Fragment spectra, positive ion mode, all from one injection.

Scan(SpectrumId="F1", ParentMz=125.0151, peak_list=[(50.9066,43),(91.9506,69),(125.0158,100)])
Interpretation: The ion is C7H6Cl+. This scan alone may not settle the call. The spectrum may be mixed. Observed at 1082 s. Energy setting: 53.

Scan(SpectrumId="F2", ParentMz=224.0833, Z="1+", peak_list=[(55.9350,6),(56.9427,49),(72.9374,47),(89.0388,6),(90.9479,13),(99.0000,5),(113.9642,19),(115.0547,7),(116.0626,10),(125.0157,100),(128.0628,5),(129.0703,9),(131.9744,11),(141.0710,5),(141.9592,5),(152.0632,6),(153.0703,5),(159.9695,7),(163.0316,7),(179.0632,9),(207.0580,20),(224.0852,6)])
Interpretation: The ion is C12H15ClNO+. Some main peaks are unassigned, so the spectrum may be mixed. Observed at 1085 s. Energy setting: 53.

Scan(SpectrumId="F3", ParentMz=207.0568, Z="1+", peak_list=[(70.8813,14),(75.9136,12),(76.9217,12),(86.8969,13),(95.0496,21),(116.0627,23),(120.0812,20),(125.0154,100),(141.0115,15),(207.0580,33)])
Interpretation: Ranked ion formulas (unconfirmed): C12H12ClO+ (score 0.91, explains 46%); C11H12O2P+ (score 0.08, explains 46%). If C12H12ClO+: fragments: 141.0115 C7H6ClO+, 125.0154 C7H6Cl+, 95.0496 C6H7O+. Observed at 1082 s. Energy setting: 53.

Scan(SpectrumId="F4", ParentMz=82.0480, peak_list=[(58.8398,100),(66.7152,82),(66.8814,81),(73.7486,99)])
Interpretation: The ion is C4H5N2+. The selected precursor is its M+1 isotope peak. Observed at 1082 s. Energy setting: 53.

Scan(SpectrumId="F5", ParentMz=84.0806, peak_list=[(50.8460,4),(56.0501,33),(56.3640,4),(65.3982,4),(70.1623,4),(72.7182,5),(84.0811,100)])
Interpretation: C5H10N+; most likely C5H9N as [M+H]+. No structure assigned. This scan alone may not settle the call. The spectrum may be mixed. Observed at 1085 s. Energy setting: 53.
Chance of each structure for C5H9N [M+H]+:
- 2-Methylbutyronitrile, CCC(C)C#N, p=0.20
- 1-methyl-1-azaspiro[2.2]pentane, CN1CC12CC2, p=0.03
- none of these, p=0.77
Annotated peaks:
- 84.0811 C5H10N+ precursor
- 56.0501 C3H6N+

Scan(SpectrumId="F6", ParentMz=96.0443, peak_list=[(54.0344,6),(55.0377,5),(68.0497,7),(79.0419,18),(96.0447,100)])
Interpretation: C5H6NO+; most likely C5H5NO as [M+H]+. No structure assigned. Observed at 1082 s. Energy setting: 53.
Chance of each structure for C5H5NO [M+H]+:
- Pyridine-N-oxide, [O-][n+]1ccccc1, p=0.33
- N-cyclopenta-2,4-dien-1-ylidenehydroxylamine, ON=C1C=CC=C1, p=0.10
- none of these, p=0.57
Annotated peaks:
- 96.0447 C5H6NO+ precursor
- 79.0419 C5H5N+•
- 68.0497 C4H6N+
- 54.0344 C3H4N+

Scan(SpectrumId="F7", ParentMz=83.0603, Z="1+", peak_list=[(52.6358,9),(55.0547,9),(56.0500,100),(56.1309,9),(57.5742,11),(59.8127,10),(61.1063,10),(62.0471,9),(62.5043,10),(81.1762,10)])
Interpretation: C4H7N2+; most likely C4H6N2 as [M+H]+. No structure assigned. Observed at 1085 s. Energy setting: 53.
Chance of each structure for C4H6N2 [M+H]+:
- Fomepizole, Cc1cn[nH]c1, p=0.33
- 1-Methylimidazole, Cn1ccnc1, p=0.11
- 2-Methylimidazole, Cc1ncc[nH]1, p=0.07
- none of these, p=0.49
Annotated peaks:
- 56.0500 C3H6N+

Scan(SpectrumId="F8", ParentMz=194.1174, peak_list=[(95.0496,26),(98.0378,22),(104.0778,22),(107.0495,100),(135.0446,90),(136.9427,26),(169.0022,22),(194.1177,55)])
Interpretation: Mass differences fit C3H9N to 135.0446. Observed at 1082 s. Energy setting: 53.

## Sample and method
Species: Rattus norvegicus
Mass spectrometer: Thermo Q Exactive Orbitrap
Sample: health: control (group housed); treatment: vehicle (saline); time: 3 weeks treatment; material: serum; chromatography: HILIC; SeQuant ZIC-HILIC (150 x 2.1mm,5um); group: Control
Dataset: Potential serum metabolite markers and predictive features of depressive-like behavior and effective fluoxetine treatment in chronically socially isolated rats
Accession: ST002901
